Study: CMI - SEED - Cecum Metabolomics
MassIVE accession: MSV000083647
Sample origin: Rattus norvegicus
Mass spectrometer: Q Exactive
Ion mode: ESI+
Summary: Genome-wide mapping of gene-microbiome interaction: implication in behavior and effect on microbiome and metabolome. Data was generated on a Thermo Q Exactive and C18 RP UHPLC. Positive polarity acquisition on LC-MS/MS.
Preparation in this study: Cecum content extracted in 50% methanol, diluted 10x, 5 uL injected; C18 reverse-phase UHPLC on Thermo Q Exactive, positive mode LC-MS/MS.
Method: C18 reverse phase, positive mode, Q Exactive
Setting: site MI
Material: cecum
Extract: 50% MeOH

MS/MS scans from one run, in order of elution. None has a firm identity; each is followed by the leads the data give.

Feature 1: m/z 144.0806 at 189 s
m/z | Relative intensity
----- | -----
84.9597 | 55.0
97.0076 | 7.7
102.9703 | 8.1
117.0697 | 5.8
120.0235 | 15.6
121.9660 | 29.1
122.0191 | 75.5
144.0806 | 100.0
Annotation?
The ion is C10H10N+. Another ion of the same compound would help confirm this. Some main peaks are unassigned, so the spectrum may be mixed.

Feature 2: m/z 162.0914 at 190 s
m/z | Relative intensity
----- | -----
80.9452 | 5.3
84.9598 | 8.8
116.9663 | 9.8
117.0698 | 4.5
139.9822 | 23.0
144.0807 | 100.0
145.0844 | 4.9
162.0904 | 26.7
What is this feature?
[M+H]+ of C10H11NO, probably Indole-3-ethanol, OCCc1c[nH]c2ccccc12. (p = 0.72).
Candidates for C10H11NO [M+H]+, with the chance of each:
Indole-3-ethanol, OCCc1c[nH]c2ccccc12 (72%)
not listed (28%)
Peak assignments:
117.0698 C9H9+
144.0807 C10H10N+
162.0904 precursor

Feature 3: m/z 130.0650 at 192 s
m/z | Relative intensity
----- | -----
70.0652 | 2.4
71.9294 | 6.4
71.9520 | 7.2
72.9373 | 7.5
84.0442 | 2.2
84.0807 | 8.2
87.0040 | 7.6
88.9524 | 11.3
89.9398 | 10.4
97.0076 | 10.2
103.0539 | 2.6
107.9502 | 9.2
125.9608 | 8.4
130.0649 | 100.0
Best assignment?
Tentative composition C9H8N+. A better scan would help confirm this.

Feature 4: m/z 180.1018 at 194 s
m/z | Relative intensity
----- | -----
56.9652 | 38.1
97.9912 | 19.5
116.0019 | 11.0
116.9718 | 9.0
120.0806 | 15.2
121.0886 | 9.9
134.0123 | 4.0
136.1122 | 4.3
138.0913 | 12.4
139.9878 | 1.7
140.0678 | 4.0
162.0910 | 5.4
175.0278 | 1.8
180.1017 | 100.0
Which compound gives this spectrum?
The ion is C10H14NO2+.

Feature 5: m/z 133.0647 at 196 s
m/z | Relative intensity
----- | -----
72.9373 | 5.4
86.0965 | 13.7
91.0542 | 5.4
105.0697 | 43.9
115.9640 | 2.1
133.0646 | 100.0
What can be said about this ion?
Neutral losses: CO to 105.0697, C2H2O to 91.0542. Low-mass fragments fit 105.0697 C8H9+, 91.0542 C7H7+, 86.0965 C5H12N+. Possible markers: 86.0965 (leucine or isoleucine immonium). No formula scored well. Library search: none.

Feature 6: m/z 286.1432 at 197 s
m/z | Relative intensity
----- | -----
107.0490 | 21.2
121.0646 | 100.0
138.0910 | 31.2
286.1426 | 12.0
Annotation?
[M+H]+ of C17H19NO3, probably 3-(4-hydroxyphenyl)-N-[2-(4-hydroxyphenyl)ethyl]propanamide, O=C(CCc1ccc(O)cc1)NCCc1ccc(O)cc1. (p = 0.72).
Candidates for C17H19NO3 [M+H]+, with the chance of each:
3-(4-hydroxyphenyl)-N-[2-(4-hydroxyphenyl)ethyl]propanamide, O=C(CCc1ccc(O)cc1)NCCc1ccc(O)cc1 (72%)
not listed (28%)
Peak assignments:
107.0490 C7H7O+ hydroxybenzyl
121.0646 C8H9O+ from *CCc1ccc(O)cc1
138.0910 C8H12NO+ from *NCCc1ccc(O)cc1
286.1426 precursor

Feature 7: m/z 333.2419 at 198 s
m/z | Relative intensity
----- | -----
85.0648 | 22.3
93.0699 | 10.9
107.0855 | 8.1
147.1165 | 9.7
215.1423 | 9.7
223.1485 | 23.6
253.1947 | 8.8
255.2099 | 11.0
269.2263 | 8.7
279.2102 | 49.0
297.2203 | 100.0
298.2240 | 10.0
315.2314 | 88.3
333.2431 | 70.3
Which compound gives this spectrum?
Tentatively Alfaxalone, CC(=O)C1CCC2C3CCC4CC(O)CCC4(C)C3C(=O)CC12C or a related isomer (C21H32O3, [M+H]+). (p = 0.70).
Candidates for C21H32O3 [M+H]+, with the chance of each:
Alfaxalone, CC(=O)C1CCC2C3CCC4CC(O)CCC4(C)C3C(=O)CC12C (47%)
CC(=O)C1CCC2C3CCC4CC(O)CCC4(C)C3C3OC3C12C (7%)
CC(=O)C1CCC2C3CCC4CC(O)CCC4(C)C34OC4CC12C (5%)
CC1OC2C(=O)C3C(CCC4CC(O)CCC43C)C3CCC1C23C (5%)
CC(=O)C1CCC2C3CCC4CCC(O)CC4(C)C3C(=O)CC12C (5%)
not listed (31%)
Peak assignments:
85.0648 C5H9O+
93.0699 C7H9+
107.0855 C8H11+
147.1165 C11H15+
215.1423 C15H19O+
253.1947 C19H25+
255.2099 C19H27+
269.2263 C20H29+
279.2102 C21H27+
297.2203 C21H29O+
315.2314 C21H31O2+
333.2431 precursor

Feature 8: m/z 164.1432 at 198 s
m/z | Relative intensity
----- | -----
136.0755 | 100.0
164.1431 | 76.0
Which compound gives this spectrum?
The ion is C11H18N+. Some main peaks are unassigned, so the spectrum may be mixed.

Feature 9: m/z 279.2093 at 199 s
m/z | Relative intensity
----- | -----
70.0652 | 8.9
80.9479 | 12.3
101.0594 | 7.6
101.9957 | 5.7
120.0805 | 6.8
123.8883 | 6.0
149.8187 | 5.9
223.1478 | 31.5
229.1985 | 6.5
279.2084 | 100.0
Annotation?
Neutral losses: C4H8 to 223.1478. Low-mass fragments fit 70.0652 C4H8N+. Possible markers: 70.0652 (proline immonium). No formula scored well. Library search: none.

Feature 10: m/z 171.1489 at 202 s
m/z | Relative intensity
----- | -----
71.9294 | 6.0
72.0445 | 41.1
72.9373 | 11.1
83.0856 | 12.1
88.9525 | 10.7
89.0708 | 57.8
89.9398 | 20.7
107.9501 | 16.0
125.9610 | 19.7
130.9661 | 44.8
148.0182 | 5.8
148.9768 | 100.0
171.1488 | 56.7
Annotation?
Tentative composition C9H19N2O+. Some main peaks are unassigned, so the spectrum may be mixed.

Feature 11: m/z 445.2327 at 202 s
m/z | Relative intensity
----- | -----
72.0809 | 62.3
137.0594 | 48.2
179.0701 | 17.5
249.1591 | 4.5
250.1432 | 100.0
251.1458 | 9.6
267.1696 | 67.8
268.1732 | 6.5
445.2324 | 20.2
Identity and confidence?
[M+H]+ of C24H32N2O6; best candidate, uncertain: JBIR-94, COc1cc(CCC(=O)NCCCCNC(=O)CCc2ccc(O)c(OC)c2)ccc1O. Likely class: Phenols. (p = 0.70).
Candidates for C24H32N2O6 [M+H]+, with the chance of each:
JBIR-94, COc1cc(CCC(=O)NCCCCNC(=O)CCc2ccc(O)c(OC)c2)ccc1O (70%)
not listed (30%)
Peak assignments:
72.0809 C4H10N+
137.0594 C8H9O2+
179.0701 C10H11O3+
249.1591 C14H21N2O2+
250.1432 C14H20NO3+
267.1696 C14H23N2O3+
445.2324 precursor

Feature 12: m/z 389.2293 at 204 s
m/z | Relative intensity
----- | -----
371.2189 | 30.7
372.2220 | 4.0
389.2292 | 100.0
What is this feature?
[M+Na]+ of C21H34O5; best candidate, uncertain: Arbaprostil, CCCCCC(C)(O)C=CC1C(O)CC(=O)C1CC=CCCCC(=O)O. Likely class: Fatty Acyls. (p = 0.65).
Candidates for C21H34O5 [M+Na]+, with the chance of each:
Arbaprostil, CCCCCC(C)(O)C=CC1C(O)CC(=O)C1CC=CCCCC(=O)O (65%)
Prostaglandin E2 methyl ester, CCCCCC(O)C=CC1C(O)CC(=O)C1CC=CCCCC(=O)OC (4%)
CCCCCC(O)C=CC1C(CCCCCCC(=O)O)=C(C=O)CC1O (3%)
not listed (28%)
Peak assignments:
371.2189 C21H32NaO4+
389.2292 precursor

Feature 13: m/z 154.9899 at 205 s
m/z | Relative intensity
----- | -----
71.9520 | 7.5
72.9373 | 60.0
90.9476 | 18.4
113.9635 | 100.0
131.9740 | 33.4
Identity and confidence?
Likely inorganic or metal-containing ion. (p = 0.80)

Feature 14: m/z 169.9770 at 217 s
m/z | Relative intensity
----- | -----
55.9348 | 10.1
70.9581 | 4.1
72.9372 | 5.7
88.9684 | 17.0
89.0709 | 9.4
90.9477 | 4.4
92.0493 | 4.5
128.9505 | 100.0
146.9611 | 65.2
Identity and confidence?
Likely inorganic or metal-containing ion. (p = 0.80)

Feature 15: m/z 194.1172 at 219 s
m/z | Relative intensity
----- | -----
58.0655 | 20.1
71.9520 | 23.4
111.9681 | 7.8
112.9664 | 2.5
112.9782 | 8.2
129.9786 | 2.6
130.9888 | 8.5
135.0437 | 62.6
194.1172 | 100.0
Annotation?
C11H16NO2+; most likely C11H16NO2 as [M]+. No structure assigned. (p = 0.81).
Candidates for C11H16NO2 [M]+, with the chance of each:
(4-carboxyphenyl)methyl-trimethylazanium, C[N+](C)(C)Cc1ccc(C(=O)O)cc1 (48%)
(3-carboxyphenyl)methyl-trimethylazanium, C[N+](C)(C)Cc1cccc(C(=O)O)c1 (3%)
not listed (49%)
Peak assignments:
58.0655 C3H8N+
135.0437 C8H7O2+
194.1172 precursor

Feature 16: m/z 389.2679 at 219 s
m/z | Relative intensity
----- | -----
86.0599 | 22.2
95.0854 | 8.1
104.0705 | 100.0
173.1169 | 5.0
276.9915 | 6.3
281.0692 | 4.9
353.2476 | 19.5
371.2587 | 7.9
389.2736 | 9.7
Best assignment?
The ion is C24H37O4+. A better scan would help confirm this.

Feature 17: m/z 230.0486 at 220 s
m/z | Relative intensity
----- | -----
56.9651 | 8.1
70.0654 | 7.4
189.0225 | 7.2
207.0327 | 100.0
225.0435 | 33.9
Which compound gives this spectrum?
Likely siloxane background ion. (p = 0.95)

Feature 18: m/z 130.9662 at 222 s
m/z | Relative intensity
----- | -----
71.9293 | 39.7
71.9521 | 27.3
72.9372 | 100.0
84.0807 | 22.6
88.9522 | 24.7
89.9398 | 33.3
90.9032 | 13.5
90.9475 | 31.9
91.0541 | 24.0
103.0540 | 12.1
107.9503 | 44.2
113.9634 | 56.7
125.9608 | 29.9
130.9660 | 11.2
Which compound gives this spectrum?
Likely inorganic or metal-containing ion. (p = 0.80)

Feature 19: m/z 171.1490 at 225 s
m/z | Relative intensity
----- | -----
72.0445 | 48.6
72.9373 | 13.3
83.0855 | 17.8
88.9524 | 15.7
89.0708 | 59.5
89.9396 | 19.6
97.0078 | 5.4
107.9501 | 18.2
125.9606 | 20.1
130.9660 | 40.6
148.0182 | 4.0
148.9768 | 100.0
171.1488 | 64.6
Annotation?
Tentative composition C9H19N2O+. Some main peaks are unassigned, so the spectrum may be mixed.

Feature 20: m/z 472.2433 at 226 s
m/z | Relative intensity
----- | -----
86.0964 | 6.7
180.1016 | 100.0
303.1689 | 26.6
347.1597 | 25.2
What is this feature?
Candidate ion formulas, none certain: C25H34N3O6+ (score 0.57, explains 82%). The first would be C25H33N3O6 as [M+H]+. Under C25H34N3O6+: peaks explained: 347.1597 C18H23N2O5+, 303.1689 C17H23N2O3+, 180.1016 C10H14NO2+, 86.0964 C5H12N+. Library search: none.

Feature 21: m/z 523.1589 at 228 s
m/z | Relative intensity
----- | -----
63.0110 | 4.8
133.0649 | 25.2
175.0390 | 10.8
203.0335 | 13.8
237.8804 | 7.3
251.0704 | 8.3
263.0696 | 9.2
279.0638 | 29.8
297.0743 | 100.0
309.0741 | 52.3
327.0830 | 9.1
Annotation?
Candidate ion formulas, none certain: C28H27O10+ (score 0.90, explains 84%). Under C28H27O10+: fragments: 309.0741 C18H13O5+, 297.0743 C17H13O5+, 279.0638 C17H11O4+, 263.0696 C17H11O3+, 251.0704 C16H11O3+, 203.0335 C11H7O4+, 175.0390 C10H7O3+, 133.0649 C9H9O+. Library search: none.

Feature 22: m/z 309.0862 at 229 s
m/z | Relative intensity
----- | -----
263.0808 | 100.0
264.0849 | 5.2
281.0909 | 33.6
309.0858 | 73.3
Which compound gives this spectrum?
[M+H]+ of C17H12N2O4, probably Flazin, O=C(O)c1cc2c([nH]c3ccccc32)c(-c2ccc(CO)o2)n1. (p = 0.74).
Candidates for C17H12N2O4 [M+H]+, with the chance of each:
Flazin, O=C(O)c1cc2c([nH]c3ccccc32)c(-c2ccc(CO)o2)n1 (74%)
not listed (26%)
Peak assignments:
263.0808 C16H11N2O2+
281.0909 C16H13N2O3+
309.0858 precursor

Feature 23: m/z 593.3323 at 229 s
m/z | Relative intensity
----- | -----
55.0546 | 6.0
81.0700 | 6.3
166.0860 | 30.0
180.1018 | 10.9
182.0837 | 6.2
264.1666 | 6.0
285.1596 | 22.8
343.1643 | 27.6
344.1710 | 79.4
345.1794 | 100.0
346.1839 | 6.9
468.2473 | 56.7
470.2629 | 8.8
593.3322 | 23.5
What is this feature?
[M+H]+ of C33H44N4O6; best candidate, uncertain: Urobilinogen, CCC1=C(C)C(Cc2[nH]c(Cc3[nH]c(CC4NC(=O)C(C)=C4CC)c(C)c3CCC(=O)O)c(CCC(=O)O)c2C)NC1=O. Likely class: Tetrapyrroles and derivatives. (p = 0.51).
Candidates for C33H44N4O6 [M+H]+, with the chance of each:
Urobilinogen, CCC1=C(C)C(Cc2[nH]c(Cc3[nH]c(CC4NC(=O)C(C)=C4CC)c(C)c3CCC(=O)O)c(CCC(=O)O)c2C)NC1=O (51%)
not listed (49%)
Peak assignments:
55.0546 C4H7+
81.0700 C6H9+
166.0860 C9H12NO2+
180.1018 C10H14NO2+
285.1596 C17H21N2O2+
343.1643 C19H23N2O4+
345.1794 C19H25N2O4+
468.2473 C26H34N3O5+
470.2629 C26H36N3O5+
593.3322 precursor

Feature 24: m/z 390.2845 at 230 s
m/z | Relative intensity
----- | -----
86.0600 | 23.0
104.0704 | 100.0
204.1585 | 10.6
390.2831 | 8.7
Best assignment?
Tentative composition C20H40NO6+. A better scan would help confirm this. (p = 0.81).
Peak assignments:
86.0600 C4H8NO+
104.0704 C4H10NO2+
204.1585 C10H22NO3+
390.2831 precursor

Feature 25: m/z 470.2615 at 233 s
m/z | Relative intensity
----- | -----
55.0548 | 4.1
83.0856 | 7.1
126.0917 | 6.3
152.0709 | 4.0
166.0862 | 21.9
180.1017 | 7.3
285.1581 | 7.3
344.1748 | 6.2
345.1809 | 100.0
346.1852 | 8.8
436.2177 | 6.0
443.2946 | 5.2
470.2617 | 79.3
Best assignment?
Low-mass fragments fit 166.0862 C9H12NO2+, 126.0917 C7H12NO+, 83.0856 C6H11+. No formula scored well. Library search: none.

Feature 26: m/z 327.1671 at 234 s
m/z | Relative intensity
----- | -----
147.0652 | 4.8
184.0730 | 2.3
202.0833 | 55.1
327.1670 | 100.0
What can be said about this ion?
Tentative composition C17H24N2NaO3+. (p = 0.69).
Peak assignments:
184.0730 C10H11NNaO+
202.0833 C10H13NNaO2+
327.1670 precursor

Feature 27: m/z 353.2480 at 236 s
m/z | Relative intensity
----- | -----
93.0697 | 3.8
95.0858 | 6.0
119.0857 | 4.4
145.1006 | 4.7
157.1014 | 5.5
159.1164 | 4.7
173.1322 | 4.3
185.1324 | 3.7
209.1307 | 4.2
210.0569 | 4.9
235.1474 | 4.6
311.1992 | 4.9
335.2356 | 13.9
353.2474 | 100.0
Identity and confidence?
The ion is C24H33O2+. A better scan would help confirm this. (p = 0.94).
Peak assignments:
93.0697 C7H9+
95.0858 C7H11+
119.0857 C9H11+
145.1006 C11H13+
157.1014 C12H13+
159.1164 C12H15+
173.1322 C13H17+
185.1324 C14H17+
235.1474 C18H19+
311.1992 C21H27O2+
335.2356 C24H31O+
353.2474 precursor

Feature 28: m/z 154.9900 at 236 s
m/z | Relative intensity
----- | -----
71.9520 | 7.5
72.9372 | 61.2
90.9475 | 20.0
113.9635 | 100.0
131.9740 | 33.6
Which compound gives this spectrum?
Likely inorganic or metal-containing ion. (p = 0.80)

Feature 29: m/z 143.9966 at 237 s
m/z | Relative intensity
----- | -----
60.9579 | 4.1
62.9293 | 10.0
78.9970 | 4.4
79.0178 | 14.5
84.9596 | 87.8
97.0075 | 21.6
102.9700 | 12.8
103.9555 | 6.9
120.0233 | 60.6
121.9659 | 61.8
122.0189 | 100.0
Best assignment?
Likely inorganic or metal-containing ion. A better scan would help confirm this. (p = 0.78)
